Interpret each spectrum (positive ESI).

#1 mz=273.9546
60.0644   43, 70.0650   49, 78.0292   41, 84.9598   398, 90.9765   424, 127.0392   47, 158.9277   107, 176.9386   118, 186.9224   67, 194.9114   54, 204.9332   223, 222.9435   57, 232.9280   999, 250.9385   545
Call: Likely inorganic or metal-containing ion. Confidence 0.80. Eluted at 396 s.

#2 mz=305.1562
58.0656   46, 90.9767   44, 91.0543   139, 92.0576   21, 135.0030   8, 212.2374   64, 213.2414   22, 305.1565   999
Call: Ion formula probably C12H26NaO7+. This ion alone may not settle the call. Eluted at 397 s.

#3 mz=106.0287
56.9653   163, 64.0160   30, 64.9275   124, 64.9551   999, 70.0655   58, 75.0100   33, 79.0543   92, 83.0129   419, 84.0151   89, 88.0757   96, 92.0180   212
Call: No annotation. Eluted at 397 s.

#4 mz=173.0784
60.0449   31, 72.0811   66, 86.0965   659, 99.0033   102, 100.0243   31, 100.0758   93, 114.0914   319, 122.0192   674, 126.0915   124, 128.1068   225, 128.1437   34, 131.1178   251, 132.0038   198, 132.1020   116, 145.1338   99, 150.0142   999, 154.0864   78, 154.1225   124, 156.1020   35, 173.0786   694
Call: By mass alone: 100.0758 C5H10NO+. Eluted at 398 s.

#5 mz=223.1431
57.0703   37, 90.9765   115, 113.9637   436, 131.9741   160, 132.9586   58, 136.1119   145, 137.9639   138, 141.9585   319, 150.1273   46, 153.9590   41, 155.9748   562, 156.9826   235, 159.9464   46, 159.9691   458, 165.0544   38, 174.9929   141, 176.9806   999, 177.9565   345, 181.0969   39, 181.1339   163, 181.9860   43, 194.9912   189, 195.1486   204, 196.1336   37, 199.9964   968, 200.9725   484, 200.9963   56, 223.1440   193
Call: Neutral losses: CO to 195.1486, C2H2O to 181.1339. By mass alone: 136.1119 C9H14N+. Eluted at 399 s.

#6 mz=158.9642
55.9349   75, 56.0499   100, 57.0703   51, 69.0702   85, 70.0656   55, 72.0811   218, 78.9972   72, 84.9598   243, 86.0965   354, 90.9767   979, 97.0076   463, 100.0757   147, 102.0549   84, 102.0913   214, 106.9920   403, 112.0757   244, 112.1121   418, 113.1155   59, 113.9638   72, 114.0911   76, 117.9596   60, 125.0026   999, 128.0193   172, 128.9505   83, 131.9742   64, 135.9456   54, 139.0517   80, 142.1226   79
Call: No annotation. Eluted at 400 s.

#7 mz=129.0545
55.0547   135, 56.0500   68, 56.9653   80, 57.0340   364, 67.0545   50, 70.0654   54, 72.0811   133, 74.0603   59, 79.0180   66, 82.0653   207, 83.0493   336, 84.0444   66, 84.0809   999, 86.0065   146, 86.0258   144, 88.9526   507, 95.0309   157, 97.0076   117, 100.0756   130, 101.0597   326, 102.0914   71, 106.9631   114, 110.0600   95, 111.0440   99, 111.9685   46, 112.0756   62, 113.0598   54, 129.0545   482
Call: Neutral losses: CO to 101.0597, CH2O2 to 83.0493, C2H2O3 to 55.0547. By mass alone: 113.0598 C6H9O2+, 111.0440 C6H7O2+, 101.0597 C5H9O2+, 84.0444 C4H6NO+, 83.0493 C5H7O+, 57.0340 C3H5O+, 56.0500 C3H6N+, 55.0547 C4H7+. Eluted at 400 s.

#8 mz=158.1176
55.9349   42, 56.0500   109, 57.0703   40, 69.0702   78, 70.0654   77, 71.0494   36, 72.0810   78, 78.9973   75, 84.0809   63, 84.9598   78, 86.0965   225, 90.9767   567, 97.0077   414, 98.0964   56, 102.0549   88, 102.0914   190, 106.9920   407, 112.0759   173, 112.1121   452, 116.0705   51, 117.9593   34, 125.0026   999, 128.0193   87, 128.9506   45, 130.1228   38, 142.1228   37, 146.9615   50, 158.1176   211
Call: C8H16NO2+; most likely C8H15NO2 as [M+H]+. No structure assigned. Much of the strong signal is not assigned to this ion. Eluted at 400 s.

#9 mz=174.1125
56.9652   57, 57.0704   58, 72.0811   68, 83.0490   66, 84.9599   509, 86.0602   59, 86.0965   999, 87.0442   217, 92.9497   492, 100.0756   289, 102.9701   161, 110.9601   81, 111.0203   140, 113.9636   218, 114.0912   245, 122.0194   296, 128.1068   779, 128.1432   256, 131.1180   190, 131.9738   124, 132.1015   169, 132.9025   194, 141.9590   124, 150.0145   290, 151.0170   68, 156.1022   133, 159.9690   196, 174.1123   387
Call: C8H16NO3+; most likely C8H15NO3 as [M+H]+. No structure assigned. Eluted at 402 s.

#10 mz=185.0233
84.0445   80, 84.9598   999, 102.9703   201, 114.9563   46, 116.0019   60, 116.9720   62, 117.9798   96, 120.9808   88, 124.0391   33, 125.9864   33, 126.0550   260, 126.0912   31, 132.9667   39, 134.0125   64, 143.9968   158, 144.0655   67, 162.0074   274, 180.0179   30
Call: Probably not a sample metabolite as such: calcium adduct ion, CaC5H9N2O3+. Confidence 0.68. Eluted at 402 s.

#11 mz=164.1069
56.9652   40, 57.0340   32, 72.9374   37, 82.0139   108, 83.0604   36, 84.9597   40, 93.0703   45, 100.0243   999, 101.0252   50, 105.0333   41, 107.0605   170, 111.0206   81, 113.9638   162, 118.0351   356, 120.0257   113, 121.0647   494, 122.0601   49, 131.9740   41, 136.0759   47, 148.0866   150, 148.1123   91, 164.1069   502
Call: Ion formula probably C10H14NO+. This spectrum alone may not be enough to confirm it. Much of the strong signal is not assigned to this ion. Eluted at 404 s.

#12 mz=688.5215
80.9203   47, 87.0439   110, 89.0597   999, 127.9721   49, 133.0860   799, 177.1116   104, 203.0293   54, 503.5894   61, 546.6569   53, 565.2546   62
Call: C34H74NO12+; most likely C34H70O12 as [M+NH4]+. No structure assigned. Confidence 0.86. Eluted at 406 s.
Chance of each structure for C34H70O12 [M+NH4]+: CCCCCCCCCCCCOCCOCCOCCOCCOCCOCCOCCOCCOCCOCCOCCO 36%; CCCCCCCCCCC(C)OCCOCCOCCOCCOCCOCCOCCOCCOCCOCCOCCO (in silico) 4%; none of these 60%
Annotated peaks: 87.0439 C4H7O2+; 89.0597 C4H9O2+; 133.0860 C6H13O3+; 177.1116 C8H17O4+

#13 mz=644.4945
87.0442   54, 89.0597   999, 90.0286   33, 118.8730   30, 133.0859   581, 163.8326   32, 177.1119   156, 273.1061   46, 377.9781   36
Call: C32H70NO11+; most likely C32H66O11 as [M+NH4]+. No structure assigned. Confidence 0.87. Eluted at 408 s.
Chance of each structure for C32H66O11 [M+NH4]+: CCCCCCCCCCCCOCCOCCOCCOCCOCCOCCOCCOCCOCCOCCO 37%; CC(C)CC(C)CC(CC(C)C)OCCOCCOCCOCCOCCOCCOCCOCCOCCOCCO 6%; CCCCCCCCCCC(C)OCCOCCOCCOCCOCCOCCOCCOCCOCCOCCO (in silico) 4%; none of these 53%
Annotated peaks: 87.0442 C4H7O2+; 89.0597 C4H9O2+; 133.0859 C6H13O3+; 177.1119 C8H17O4+

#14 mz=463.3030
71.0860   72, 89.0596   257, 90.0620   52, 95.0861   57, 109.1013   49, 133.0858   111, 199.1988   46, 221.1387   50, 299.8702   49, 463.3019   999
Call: [M+Na]+ of C25H44O6; a weak lead is CCCCCCCCCc1ccc(OCCOCCOCCOCCOCCO)cc1 or something close to it. This ion alone may not settle the call. Confidence 0.50. Eluted at 408 s.
Annotated peaks: 71.0860 C5H11+; 95.0861 C7H11+; 109.1013 C8H13+; 463.3019 C25H44NaO6+ precursor

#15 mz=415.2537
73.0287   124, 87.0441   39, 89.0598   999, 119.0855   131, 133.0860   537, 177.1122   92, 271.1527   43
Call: [M+H]+ of C18H38O10, probably Nonaethylene glycol, OCCOCCOCCOCCOCCOCCOCCOCCOCCO. Confidence 0.88. Eluted at 408 s.
Chance of each structure for C18H38O10 [M+H]+: Nonaethylene glycol, OCCOCCOCCOCCOCCOCCOCCOCCOCCO 88%; none of these 12%
Annotated peaks: 73.0287 C3H5O2+; 89.0598 C4H9O2+ from *CCOCCO; 119.0855 C9H11+; 133.0860 C6H13O3+ from *CCOCCOCCO; 177.1122 C8H17O4+ from *CCOCCOCCOCCO

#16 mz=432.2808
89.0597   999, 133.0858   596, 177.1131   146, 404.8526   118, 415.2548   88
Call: [M+NH4]+ of C18H38O10, probably Nonaethylene glycol, OCCOCCOCCOCCOCCOCCOCCOCCOCCO. Confidence 0.87. Eluted at 408 s.
Chance of each structure for C18H38O10 [M+NH4]+: Nonaethylene glycol, OCCOCCOCCOCCOCCOCCOCCOCCOCCO 87%; none of these 13%
Annotated peaks: 89.0597 C4H9O2+ from *CCOCCO; 133.0858 C6H13O3+ from *CCOCCOCCO; 415.2548 C18H39O10+

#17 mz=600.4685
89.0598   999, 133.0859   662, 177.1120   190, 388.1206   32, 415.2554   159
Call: [M+NH4]+ of C30H62O10; probably Polidocanol, CCCCCCCCCCCCOCCOCCOCCOCCOCCOCCOCCOCCOCCO or a near isomer. Likely class: Organooxygen compounds. Confidence 0.86. Eluted at 408 s.
Chance of each structure for C30H62O10 [M+NH4]+: Polidocanol, CCCCCCCCCCCCOCCOCCOCCOCCOCCOCCOCCOCCOCCO 86%; none of these 14%
Annotated peaks: 89.0598 C4H9O2+; 133.0859 C6H13O3+; 177.1120 C8H17O4+; 415.2554 C18H39O10+

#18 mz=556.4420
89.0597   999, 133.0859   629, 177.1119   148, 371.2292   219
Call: [M+NH4]+ of C28H58O9; probably Octaethylene glycol monododecyl ether, CCCCCCCCCCCCOCCOCCOCCOCCOCCOCCOCCOCCO or a near isomer. Confidence 0.74. Eluted at 409 s.
Chance of each structure for C28H58O9 [M+NH4]+: Octaethylene glycol monododecyl ether, CCCCCCCCCCCCOCCOCCOCCOCCOCCOCCOCCOCCO 74%; none of these 26%
Annotated peaks: 89.0597 C4H9O2+; 133.0859 C6H13O3+; 177.1119 C8H17O4+; 371.2292 C16H35O9+

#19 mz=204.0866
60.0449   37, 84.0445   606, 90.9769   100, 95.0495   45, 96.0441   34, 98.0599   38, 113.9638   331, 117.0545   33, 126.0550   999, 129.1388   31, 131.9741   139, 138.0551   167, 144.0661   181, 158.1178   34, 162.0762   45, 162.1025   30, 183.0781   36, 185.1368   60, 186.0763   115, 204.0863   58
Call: [M+H-H2O]+ of C8H15NO6; probably N-acetylglucosamine, CC(=O)NC1C(O)OC(CO)C(O)C1O or a near isomer. Likely class: Organooxygen compounds. Confidence 0.75. Eluted at 409 s.
Chance of each structure for C8H15NO6 [M+H-H2O]+: N-acetylglucosamine, CC(=O)NC1C(O)OC(CO)C(O)C1O 26%; N-Acetyl-D-Mannosamine, CC(=O)NC(C=O)C(O)C(O)C(O)CO 5%; none of these 69%
Annotated peaks: 84.0445 C4H6NO+; 95.0495 C6H7O+; 126.0550 C6H8NO2+; 138.0551 C7H8NO2+; 144.0661 C6H10NO3+; 162.0762 C6H12NO4+; 186.0763 C8H12NO4+; 204.0863 C8H14NO5+ precursor

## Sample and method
Acquired on: Q Exactive
Study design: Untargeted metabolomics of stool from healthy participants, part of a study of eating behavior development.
Sample metadata: run type: blank; method: C18 RP-UHPLC, Q Exactive, positive mode
Study: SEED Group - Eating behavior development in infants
Tags: Metabolomics
Accession: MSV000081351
